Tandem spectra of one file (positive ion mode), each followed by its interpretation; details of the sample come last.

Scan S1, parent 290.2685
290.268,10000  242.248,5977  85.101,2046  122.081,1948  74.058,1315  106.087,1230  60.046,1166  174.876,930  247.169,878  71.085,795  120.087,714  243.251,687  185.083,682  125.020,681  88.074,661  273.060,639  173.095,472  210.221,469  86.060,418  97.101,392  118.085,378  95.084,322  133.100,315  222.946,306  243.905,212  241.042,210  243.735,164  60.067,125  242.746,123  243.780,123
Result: Tentative composition C16H36NO3+. RT 1013 s.
Peak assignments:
- 71.085 = C5H11+
- 85.101 = C6H13+
- 86.060 = C4H8NO+
- 97.101 = C7H13+
- 106.087 = C4H12NO2+
- 122.081 = C4H12NO3+
- 133.100 = C10H13+
- 210.221 = C14H28N+ loss of C2H8O3
- 242.248 = C15H32NO+ loss of CH4O2
- 290.268 = C16H36NO3+ precursor

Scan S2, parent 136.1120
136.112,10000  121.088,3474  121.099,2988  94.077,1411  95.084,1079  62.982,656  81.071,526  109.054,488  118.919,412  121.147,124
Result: The ion is C9H14N+. RT 1032 s.

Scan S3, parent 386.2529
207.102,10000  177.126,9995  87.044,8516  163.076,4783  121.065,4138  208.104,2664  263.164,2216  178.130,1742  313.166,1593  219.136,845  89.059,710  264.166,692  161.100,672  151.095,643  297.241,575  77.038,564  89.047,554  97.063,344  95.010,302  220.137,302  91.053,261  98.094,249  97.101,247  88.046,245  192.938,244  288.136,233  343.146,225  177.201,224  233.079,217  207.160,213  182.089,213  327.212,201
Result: Likely Cc1cc(CCC(=O)OCCOCCOCCO)cc(C(C)(C)C)c1O (C20H32O6, [M+NH4]+). RT 1018 s.
Peak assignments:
- 77.038 = C6H5+ phenyl
- 87.044 = C4H7O2+
- 89.059 = C4H9O2+ (piece *CCOCCO)
- 121.065 = C8H9O+
- 151.095 = C6H15O4+ (piece *OCCOCCOCCO)
- 163.076 = C10H11O2+
- 177.126 = C12H17O+ (piece *Cc1cc(C)c(O)c(C(C)(C)C)c1)
- 207.102 = C12H15O3+
- 297.241 = C18H33O3+ loss of C2H3NO3
Ranked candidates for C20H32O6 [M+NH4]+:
- Cc1cc(CCC(=O)OCCOCCOCCO)cc(C(C)(C)C)c1O: 0.78
- something else: 0.22

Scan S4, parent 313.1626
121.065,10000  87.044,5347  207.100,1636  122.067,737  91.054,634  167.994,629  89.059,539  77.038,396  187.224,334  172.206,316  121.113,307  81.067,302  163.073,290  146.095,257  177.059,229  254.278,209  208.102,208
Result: Tentative composition C14H26NaO6+. The call may need more than this one scan. RT 1021 s.
Peak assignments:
- 87.044 = C4H7O2+
- 89.059 = C4H9O2+
- 91.054 = C7H7+
- 121.065 = C8H9O+
- 207.100 = C10H16NaO3+

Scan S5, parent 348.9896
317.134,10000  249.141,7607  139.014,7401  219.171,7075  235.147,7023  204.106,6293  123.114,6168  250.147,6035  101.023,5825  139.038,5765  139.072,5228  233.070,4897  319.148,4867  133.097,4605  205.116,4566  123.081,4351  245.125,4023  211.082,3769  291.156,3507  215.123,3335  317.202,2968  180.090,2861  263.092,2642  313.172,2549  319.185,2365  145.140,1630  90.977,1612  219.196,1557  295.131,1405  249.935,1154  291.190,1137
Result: Small ions: 133.097 C5H13N2O2+, 101.023 C4H5O3+. RT 1038 s.

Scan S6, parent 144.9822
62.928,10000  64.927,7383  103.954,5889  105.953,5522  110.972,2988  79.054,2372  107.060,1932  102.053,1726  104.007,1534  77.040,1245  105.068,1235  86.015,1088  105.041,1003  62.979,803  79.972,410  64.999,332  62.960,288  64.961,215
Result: Likely inorganic or metal-containing ion. RT 1035 s.

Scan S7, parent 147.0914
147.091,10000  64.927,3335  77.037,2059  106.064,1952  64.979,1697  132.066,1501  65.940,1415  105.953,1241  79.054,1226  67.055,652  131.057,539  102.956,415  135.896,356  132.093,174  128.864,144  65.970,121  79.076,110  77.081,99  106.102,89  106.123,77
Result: Tentative composition C9H11N2+. RT 1038 s.

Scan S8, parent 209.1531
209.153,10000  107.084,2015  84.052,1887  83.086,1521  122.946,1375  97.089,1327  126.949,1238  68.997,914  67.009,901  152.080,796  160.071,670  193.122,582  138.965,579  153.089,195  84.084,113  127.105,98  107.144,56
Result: Tentative composition C13H21O2+. A better scan would help confirm this. RT 1019 s.

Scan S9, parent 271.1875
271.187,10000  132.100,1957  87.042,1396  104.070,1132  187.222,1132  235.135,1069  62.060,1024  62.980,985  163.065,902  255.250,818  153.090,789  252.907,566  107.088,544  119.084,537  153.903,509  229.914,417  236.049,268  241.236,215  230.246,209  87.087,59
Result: Small ions: 62.060 C2H8NO+. RT 1043 s.

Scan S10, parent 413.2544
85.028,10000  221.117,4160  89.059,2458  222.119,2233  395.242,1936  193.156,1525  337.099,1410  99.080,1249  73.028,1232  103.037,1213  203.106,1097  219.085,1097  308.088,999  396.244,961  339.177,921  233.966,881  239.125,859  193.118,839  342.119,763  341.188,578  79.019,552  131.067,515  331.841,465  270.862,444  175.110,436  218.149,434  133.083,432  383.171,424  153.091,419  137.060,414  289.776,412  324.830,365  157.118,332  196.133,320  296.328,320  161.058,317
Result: Precursor loses H2O to 395.242. Small ions: 89.059 C4H9O2+, 85.028 C4H5O2+, 73.028 C3H5O2+. Possible markers: 89.059 (polyethylene glycol unit). Ranked ion formulas (unconfirmed): C23H33N4O3+, score 0.20. RT 1029 s.

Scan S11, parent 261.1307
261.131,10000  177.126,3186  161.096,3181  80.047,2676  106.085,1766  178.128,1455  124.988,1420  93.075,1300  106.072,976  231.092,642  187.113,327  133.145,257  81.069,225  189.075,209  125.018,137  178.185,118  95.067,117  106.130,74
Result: Small ions: 106.085 C4H12NO2+, 81.069 C6H9+. RT 1021 s.

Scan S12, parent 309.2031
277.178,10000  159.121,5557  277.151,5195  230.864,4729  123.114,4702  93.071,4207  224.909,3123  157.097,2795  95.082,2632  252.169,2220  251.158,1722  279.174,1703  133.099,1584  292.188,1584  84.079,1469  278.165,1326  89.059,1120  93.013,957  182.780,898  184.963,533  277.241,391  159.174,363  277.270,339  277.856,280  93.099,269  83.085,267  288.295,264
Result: Tentative composition C16H30NaO4+. RT 1043 s.

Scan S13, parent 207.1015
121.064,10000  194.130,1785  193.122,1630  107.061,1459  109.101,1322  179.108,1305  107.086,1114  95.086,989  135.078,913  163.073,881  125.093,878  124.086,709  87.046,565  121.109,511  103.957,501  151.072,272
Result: Tentative composition C12H15O3+. RT 1021 s.
Peak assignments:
- 95.086 = C7H11+
- 109.101 = C8H13+ loss of C4H2O3
- 121.064 = C8H9O+ loss of C4H6O2

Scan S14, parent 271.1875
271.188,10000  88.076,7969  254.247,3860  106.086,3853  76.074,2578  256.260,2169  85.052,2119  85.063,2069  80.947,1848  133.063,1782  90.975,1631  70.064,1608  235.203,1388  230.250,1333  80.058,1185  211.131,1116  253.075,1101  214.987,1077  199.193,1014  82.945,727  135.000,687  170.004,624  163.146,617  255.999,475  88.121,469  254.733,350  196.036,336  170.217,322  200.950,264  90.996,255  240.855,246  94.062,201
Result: Small ions: 106.086 C4H12NO2+, 70.064 C4H8N+. Possible markers: 70.064 (proline immonium). RT 1013 s.

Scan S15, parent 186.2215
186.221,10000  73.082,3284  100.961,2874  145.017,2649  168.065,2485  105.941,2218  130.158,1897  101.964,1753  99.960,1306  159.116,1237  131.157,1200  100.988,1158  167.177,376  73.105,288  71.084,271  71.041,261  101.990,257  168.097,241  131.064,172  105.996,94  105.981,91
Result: Tentative composition C12H28N+. Much of the strong signal is not assigned to this ion. RT 1019 s.

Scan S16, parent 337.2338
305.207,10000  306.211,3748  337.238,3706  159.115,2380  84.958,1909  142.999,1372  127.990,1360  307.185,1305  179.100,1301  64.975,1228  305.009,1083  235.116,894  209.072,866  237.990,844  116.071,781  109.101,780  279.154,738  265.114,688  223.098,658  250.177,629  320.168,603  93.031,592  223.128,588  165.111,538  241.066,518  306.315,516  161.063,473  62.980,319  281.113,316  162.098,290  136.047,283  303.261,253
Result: Tentative composition C18H34NaO4+. RT 1035 s.

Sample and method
Species: Homo sapiens
MS platform: 6540 Q-TOF LC/MS
Preparation in this study: Intracellular metabolites extracted with cold acetonitrile/water and methanol:ACN:water; HSS T3 C18 reversed-phase UPLC, Agilent 6540 Q-TOF, positive mode, data-dependent MS/MS.
Sample metadata: treatment: unstimulated control; time: 16 h; material: MAIT cells (CD161+ TCR Va7.2+), intracellular extract
Data set: Metabolomics Workbench ST001653 - GNPS Mucosal-Associated-Invariant-T (MAIT) cells stimulated with IL-12/IL-12, anti-CD3/CD28 or both for 16 hours
